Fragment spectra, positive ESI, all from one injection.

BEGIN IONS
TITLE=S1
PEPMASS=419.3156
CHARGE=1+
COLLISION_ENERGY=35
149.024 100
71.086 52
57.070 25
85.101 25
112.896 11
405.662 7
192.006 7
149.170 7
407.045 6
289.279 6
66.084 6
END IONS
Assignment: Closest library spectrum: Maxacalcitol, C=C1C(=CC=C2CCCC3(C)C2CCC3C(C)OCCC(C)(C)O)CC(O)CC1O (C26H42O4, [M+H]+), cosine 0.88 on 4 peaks; too weak to name it. Tentative formulas, best first: C26H43O4+ 0.81. The first would be C26H42O4 as [M+H]+. Assuming C26H43O4+: peaks explained: 149.024 C8H5O3+, 85.101 C6H13+, 71.086 C5H11+, 57.070 C4H9+. RT 1091 s.

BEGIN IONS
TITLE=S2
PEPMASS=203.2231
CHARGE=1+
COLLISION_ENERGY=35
112.113 100
129.139 64 C7H17N2+ (loss of C3H10N2)
84.081 38 C5H10N+
122.093 8
104.111 8
58.065 7 C3H8N+
END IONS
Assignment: [M+H]+ of C10H26N4: Spermine, NCCCNCCCCNCCCN. Likely class: Organonitrogen compounds. (p = 0.92). RT 1090 s.
Ranked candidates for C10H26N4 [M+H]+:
Spermine, NCCCNCCCCNCCCN, p=0.92
not listed, p=0.08

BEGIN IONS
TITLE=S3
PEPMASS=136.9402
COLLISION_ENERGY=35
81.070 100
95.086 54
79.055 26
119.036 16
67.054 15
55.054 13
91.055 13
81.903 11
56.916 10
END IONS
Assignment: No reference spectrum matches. No formula scored well. The spectrum may be mixed. RT 1090 s.

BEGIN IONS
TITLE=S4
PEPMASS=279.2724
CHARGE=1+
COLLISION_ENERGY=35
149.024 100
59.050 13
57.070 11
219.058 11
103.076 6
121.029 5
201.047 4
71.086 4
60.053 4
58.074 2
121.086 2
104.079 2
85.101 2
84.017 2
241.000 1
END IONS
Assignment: The ion is C15H36NO3+. What was isolated is the M+1 isotope of that ion. The spectrum may be mixed. RT 1090 s.

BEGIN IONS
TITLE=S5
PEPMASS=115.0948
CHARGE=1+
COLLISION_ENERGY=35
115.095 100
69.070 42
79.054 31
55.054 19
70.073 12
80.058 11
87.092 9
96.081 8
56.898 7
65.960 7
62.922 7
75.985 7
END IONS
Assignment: [M+H]+ of C6H11NO; best candidate, uncertain: Caprolactam, OC1=NCCCCC1. What was isolated is the M+1 isotope of that ion. (p = 0.68) The spectrum may be mixed. RT 1091 s.

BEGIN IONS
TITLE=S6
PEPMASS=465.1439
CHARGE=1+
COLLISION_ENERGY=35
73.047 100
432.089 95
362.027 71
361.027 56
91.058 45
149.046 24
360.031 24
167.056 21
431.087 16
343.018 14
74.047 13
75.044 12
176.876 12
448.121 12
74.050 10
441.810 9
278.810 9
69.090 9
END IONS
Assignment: Reads as metal adduct ion. (p = 0.81). RT 1090 s.

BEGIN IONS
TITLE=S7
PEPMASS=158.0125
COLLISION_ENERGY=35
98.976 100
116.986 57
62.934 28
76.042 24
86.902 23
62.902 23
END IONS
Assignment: Reads as inorganic or metal-containing ion. (p = 0.80). RT 1090 s.

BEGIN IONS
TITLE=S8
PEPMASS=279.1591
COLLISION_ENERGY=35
149.024 100 C8H5O3+
59.049 25 C3H7O+
57.070 17 C4H9+
103.076 15 C5H11O2+
219.058 9
71.086 8 C5H11+
85.101 5 C6H13+
104.079 5
201.047 5
121.029 5 C7H5O2+
60.053 3
86.105 2
58.073 2
121.086 2
202.988 1
69.947 1
98.897 1
54.995 1
END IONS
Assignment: Ion C16H23O4+, likely [M+H]+ of C16H22O4; structure open. Likely class: Benzene and substituted derivatives. (p = 0.87). RT 1091 s.
Ranked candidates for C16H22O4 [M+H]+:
Dibutyl phthalate, CCCCOC(=O)c1ccccc1C(=O)OCCCC, p=0.30
Octyl hydrogen phthalate, CCCCCCCCOC(=O)c1ccccc1C(=O)O, p=0.08
Diisobutyl phthalate, CC(C)COC(=O)c1ccccc1C(=O)OCC(C)C, p=0.06
not listed, p=0.56

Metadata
Organism or sample type: Vibrio cholerae
Acquired on: Thermo Fusion Orbitrap
Study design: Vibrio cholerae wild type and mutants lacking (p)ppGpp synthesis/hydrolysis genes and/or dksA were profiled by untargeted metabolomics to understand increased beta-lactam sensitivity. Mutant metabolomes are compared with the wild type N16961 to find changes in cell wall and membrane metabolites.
Material: bacterial cells
Strain: N16961 background
Method: hilic pos
Title: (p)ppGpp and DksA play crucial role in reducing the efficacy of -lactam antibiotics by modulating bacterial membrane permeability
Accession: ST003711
